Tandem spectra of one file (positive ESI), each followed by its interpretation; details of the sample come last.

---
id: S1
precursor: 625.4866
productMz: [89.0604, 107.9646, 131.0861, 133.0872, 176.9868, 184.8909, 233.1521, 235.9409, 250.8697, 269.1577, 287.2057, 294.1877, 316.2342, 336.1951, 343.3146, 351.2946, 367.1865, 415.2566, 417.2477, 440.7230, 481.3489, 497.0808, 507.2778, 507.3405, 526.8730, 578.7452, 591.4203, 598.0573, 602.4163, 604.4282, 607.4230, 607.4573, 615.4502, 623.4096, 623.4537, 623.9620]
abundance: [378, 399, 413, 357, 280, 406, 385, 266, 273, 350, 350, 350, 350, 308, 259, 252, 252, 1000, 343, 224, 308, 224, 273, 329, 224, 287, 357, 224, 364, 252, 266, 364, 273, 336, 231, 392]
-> Best ion formula, uncertain: C33H69O10+. This ion alone may not settle the call. Much of the strong signal is not assigned to this ion. Retention 473 s.

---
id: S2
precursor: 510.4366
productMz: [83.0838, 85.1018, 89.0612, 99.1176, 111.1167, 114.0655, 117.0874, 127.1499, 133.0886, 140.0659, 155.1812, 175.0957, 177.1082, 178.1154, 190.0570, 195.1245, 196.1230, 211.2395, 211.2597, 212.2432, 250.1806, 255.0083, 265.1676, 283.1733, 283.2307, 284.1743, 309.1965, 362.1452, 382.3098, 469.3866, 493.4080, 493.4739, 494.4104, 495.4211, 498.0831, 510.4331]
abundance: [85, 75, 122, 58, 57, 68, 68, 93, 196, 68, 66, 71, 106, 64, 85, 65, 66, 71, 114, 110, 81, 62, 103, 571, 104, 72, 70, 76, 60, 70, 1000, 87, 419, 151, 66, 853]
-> Best ion formula, uncertain: C27H60NO7+. This ion alone may not settle the call. Confidence 0.86. Retention 474 s.

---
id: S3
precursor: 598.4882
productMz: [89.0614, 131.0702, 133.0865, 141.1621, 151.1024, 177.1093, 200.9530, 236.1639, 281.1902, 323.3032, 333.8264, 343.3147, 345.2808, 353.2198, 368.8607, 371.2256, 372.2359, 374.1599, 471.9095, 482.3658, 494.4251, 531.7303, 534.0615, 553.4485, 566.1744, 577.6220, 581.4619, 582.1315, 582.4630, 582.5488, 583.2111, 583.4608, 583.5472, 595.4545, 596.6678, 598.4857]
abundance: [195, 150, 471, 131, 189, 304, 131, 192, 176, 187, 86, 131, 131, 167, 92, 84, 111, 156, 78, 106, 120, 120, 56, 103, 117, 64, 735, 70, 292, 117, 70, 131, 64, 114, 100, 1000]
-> Best ion formula, uncertain: C31H68NO9+. Retention 476 s.

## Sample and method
Organism: Homo sapiens
MS platform: maXis
Run details: treatment: no beauty products; clinical group: healthy; time: week 1.5; material: skin swab, Armpit; method: C18 positive ESI, maXis Q-TOF
Title: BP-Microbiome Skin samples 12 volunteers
